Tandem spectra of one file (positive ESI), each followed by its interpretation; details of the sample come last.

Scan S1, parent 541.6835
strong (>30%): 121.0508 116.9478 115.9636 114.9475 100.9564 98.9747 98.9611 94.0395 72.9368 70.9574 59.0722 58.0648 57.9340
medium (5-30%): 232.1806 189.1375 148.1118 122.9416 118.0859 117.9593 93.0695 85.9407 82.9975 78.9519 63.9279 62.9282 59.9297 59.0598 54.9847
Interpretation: Reads as inorganic or metal-containing ion. (p = 0.80). tR 22.5 min.

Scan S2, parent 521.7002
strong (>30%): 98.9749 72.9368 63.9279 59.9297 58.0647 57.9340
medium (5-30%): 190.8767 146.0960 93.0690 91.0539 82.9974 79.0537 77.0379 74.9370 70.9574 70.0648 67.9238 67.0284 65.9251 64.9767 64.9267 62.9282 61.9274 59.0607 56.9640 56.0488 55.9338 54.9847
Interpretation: Reads as inorganic or metal-containing ion. (p = 0.65). tR 22.5 min.

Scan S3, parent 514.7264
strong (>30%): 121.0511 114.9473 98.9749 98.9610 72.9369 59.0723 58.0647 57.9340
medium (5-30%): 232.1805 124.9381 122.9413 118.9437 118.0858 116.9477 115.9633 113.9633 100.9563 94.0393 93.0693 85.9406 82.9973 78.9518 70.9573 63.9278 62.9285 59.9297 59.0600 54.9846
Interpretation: Reads as inorganic or metal-containing ion. (p = 0.80). tR 22.5 min.

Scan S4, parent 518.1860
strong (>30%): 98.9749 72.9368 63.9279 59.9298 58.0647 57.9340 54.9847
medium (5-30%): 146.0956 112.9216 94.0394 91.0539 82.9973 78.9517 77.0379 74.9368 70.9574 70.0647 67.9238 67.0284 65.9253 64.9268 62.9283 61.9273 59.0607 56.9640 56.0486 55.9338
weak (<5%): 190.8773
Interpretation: By mass alone: 91.0539 C7H7+, 59.0607 C2H7N2+, 58.0647 C3H8N+. tR 22.5 min.

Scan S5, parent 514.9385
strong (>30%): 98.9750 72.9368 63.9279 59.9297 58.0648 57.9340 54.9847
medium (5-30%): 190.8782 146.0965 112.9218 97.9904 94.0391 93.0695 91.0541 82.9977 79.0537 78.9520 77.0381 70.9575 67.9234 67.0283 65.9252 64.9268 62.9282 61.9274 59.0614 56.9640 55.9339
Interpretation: Reads as inorganic or metal-containing ion. (p = 0.65). tR 22.5 min.

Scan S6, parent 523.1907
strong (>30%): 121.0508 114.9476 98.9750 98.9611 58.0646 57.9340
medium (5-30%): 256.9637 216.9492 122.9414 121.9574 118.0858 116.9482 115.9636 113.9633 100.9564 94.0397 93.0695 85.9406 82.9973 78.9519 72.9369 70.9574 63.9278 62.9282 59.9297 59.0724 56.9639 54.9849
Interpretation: By mass alone: 94.0397 C4H4N3+, 93.0695 C7H9+. tR 22.5 min.

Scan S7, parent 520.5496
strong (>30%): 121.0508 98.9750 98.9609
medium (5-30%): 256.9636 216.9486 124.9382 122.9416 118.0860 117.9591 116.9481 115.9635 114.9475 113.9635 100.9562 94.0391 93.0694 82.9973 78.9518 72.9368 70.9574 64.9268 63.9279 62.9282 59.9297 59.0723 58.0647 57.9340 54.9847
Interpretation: Reads as inorganic or metal-containing ion. (p = 0.65). tR 22.6 min.

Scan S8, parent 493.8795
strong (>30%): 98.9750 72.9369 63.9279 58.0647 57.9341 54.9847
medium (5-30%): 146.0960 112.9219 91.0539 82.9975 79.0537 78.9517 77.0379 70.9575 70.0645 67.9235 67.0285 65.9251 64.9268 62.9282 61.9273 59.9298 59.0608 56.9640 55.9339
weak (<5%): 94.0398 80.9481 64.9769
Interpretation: Reads as inorganic or metal-containing ion. (p = 0.65). tR 22.6 min.

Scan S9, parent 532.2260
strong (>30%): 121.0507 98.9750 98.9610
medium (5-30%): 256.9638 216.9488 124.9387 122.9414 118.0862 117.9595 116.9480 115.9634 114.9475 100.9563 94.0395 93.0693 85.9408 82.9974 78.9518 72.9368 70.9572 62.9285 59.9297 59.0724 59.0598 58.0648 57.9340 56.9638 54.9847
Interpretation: By mass alone: 118.0862 C5H12NO2+, 58.0648 C3H8N+. tR 22.6 min.

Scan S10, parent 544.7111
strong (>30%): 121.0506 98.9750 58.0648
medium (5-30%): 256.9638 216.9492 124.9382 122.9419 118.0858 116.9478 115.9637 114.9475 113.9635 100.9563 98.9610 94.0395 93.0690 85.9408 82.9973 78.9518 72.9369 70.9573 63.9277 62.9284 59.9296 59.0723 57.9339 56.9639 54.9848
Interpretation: By mass alone: 58.0648 C3H8N+. tR 22.6 min.

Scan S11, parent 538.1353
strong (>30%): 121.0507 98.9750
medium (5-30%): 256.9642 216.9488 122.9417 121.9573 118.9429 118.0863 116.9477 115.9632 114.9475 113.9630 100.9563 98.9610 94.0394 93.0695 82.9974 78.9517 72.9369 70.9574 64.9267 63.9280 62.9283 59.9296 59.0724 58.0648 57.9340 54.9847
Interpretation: By mass alone: 118.0863 C5H12NO2+, 93.0695 C7H9+, 58.0648 C3H8N+. tR 22.6 min.

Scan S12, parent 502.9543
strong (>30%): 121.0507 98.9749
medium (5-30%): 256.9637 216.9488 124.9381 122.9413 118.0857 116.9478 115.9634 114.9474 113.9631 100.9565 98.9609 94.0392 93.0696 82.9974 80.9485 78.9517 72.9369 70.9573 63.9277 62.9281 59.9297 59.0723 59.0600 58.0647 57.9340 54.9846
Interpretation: Reads as inorganic or metal-containing ion. (p = 0.65). tR 22.6 min.

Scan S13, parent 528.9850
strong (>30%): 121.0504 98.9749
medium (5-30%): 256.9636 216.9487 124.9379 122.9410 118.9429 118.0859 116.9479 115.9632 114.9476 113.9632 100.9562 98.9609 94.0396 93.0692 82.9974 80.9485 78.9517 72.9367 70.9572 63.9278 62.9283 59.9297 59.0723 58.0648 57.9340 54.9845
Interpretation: Reads as inorganic or metal-containing ion. (p = 0.65). tR 22.6 min.

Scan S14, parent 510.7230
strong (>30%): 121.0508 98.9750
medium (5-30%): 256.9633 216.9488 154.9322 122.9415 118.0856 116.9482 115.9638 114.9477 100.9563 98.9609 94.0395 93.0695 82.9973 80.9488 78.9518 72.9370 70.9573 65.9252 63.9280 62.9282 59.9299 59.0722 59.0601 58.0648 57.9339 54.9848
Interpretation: Reads as inorganic or metal-containing ion. (p = 0.65). tR 22.6 min.

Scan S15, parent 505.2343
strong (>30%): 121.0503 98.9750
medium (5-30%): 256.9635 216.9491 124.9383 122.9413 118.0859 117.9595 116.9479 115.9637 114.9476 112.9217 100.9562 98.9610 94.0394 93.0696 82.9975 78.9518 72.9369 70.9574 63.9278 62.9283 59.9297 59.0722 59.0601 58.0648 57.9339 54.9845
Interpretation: By mass alone: 118.0859 C5H12NO2+, 93.0696 C7H9+, 59.0601 C2H7N2+, 58.0648 C3H8N+. tR 22.6 min.

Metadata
Study organism: Water
Method: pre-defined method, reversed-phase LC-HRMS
Material: drinking water passive sampler extract
